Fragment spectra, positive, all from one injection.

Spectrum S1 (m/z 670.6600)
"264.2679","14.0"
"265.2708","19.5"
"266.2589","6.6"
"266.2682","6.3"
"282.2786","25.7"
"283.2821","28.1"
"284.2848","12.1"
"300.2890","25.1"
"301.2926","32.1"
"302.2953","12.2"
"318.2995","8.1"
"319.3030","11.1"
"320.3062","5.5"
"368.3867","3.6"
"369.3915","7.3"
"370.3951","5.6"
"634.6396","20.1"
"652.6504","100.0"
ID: Ion formula C42H86NO4+; adduct and structure open. What was isolated is the M+2 isotope of that ion. tR 1505 s.

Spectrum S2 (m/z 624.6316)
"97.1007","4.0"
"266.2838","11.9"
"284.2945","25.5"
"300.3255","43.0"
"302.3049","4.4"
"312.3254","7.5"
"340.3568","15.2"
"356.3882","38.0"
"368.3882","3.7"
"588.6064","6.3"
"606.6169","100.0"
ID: Likely inorganic or metal-containing ion. This scan alone may not settle the call. tR 1505 s.

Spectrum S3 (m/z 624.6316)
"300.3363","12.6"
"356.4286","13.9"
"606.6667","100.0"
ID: Likely inorganic or metal-containing ion. This scan alone may not settle the call. tR 1505 s.

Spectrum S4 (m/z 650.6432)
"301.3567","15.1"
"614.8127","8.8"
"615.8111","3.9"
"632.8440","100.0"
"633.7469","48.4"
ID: Likely inorganic or metal-containing ion. tR 1506 s.

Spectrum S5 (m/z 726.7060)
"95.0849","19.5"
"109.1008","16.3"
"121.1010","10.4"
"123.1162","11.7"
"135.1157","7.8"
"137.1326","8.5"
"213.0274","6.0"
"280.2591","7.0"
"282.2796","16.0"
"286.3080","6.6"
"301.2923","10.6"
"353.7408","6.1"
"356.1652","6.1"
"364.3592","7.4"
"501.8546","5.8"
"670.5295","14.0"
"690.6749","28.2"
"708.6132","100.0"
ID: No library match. No confident formula. Low-mass fragments fit 137.1326 C10H17+, 135.1157 C10H15+, 123.1162 C9H15+, 121.1010 C9H13+, 109.1008 C8H13+, 95.0849 C7H11+. tR 1506 s.

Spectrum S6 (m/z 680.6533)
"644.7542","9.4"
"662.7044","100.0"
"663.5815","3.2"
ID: Best ion formula, uncertain: C43H86NO4+. Some main peaks are unassigned, so the spectrum may be mixed. tR 1507 s.

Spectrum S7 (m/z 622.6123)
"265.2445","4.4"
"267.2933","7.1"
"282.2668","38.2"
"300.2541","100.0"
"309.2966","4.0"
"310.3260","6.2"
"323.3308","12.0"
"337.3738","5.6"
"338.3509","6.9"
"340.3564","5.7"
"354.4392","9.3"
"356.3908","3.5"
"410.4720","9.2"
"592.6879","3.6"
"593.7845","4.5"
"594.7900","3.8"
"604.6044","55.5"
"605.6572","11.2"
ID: Best ion formula, uncertain: C40H80NO3+. tR 1510 s.

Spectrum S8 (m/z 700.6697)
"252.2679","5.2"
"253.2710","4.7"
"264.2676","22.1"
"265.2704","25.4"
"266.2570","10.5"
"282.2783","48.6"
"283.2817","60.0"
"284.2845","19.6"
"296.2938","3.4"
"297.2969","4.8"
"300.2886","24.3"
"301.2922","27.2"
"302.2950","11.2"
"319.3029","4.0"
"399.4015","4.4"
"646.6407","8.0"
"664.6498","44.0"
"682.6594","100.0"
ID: Best ion formula, uncertain: C43H88NO5+. What was isolated is the M+2 isotope of that ion. tR 1511 s.

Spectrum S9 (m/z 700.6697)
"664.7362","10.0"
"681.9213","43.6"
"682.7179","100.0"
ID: Ion formula C43H88NO5+; adduct and structure open. What was isolated is the M+2 isotope of that ion. tR 1511 s.

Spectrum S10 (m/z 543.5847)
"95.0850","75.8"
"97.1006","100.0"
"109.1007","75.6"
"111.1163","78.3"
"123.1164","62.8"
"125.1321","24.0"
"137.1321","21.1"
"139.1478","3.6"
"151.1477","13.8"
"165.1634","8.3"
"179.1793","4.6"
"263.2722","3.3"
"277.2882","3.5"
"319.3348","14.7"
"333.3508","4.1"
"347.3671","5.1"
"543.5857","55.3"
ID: Best ion formula, uncertain: C39H75+. tR 1511 s.
Annotated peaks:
m/z 543.5857 C39H75+ precursor
m/z 347.3671 C25H47+
m/z 333.3508 C24H45+
m/z 319.3348 C23H43+
m/z 179.1793 C13H23+
m/z 165.1634 C12H21+
m/z 151.1477 C11H19+
m/z 137.1321 C10H17+
m/z 125.1321 C9H17+
m/z 123.1164 C9H15+
m/z 111.1163 C8H15+
m/z 109.1007 C8H13+
m/z 97.1006 C7H13+
m/z 95.0850 C7H11+

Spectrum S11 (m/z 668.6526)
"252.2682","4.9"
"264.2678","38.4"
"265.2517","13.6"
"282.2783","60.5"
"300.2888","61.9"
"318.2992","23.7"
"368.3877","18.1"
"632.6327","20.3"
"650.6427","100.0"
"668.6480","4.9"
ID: Likely the lipid Cer 42:0;O3 (C42H85NO4, [M+H]+). tR 1512 s.
Annotated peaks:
m/z 668.6480 C42H86NO4+ precursor
m/z 650.6427 C42H84NO3+
m/z 632.6327 C42H82NO2+
m/z 368.3877 C24H50NO+
m/z 318.2992 C18H40NO3+
m/z 300.2888 C18H38NO2+
m/z 282.2783 C18H36NO+
m/z 265.2517 C18H33O+
m/z 264.2678 C18H34N+
m/z 252.2682 C17H34N+

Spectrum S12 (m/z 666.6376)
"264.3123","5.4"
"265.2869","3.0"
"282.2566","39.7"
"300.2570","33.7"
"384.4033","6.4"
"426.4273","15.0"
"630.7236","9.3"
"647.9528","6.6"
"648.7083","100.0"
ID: Best ion formula, uncertain: C42H84NO4+. tR 1513 s.

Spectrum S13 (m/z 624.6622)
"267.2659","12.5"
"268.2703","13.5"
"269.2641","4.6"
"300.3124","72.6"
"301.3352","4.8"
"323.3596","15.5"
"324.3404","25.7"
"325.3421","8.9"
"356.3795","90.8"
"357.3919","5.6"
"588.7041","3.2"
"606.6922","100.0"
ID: Best ion formula, uncertain: C41H86NO2+. This scan alone may not settle the call. Some main peaks are unassigned, so the spectrum may be mixed. tR 1515 s.

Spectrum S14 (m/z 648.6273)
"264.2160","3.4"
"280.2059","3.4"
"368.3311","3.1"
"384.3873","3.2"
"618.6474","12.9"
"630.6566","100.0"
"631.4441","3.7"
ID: Best ion formula, uncertain: C42H82NO3+. Another ion of the same compound would help confirm this. Some main peaks are unassigned, so the spectrum may be mixed. tR 1515 s.

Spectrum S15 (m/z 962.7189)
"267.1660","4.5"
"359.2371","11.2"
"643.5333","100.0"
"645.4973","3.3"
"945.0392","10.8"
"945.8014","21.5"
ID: Ion formula C63H96NO6+; adduct and structure open. Likely class: Glycerolipids. This scan alone may not settle the call. tR 1515 s.
Annotated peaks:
m/z 643.5333 C44H69NO2+•
m/z 359.2371 C26H31O+

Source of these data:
Source given for the study: soil microbial community
Acquired on: LTQ Orbitrap Velos Pro
Run details: material: arid grassland soil; time: 0 min after wet-up; method: LC-MS/MS positive mode, reversed-phase lipidomics; treatment: dry soil, no rewetting
Study: Influence of drought and wet-up on the soil lipidome (PNNL Soils SFA)
